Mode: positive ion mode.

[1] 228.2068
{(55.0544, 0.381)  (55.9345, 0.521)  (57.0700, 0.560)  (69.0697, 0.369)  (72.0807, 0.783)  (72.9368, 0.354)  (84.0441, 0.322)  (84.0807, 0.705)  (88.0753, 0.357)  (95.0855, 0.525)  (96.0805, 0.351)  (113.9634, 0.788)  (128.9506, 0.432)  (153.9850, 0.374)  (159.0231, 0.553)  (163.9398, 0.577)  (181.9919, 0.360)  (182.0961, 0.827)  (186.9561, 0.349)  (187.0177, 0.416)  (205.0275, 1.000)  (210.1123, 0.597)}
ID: Ion formula probably C12H26N3O+. This spectrum alone may not be enough to confirm it. RT = 419 s

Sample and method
Sample origin: Mus musculus
Mass spectrometer: Q Exactive
Stomach position: middle
Time: 12 days
Material: stomach tissue
Health: uninfected
Method: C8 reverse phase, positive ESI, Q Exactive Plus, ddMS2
Study: Mice GIMap Stomach Positive
Accession: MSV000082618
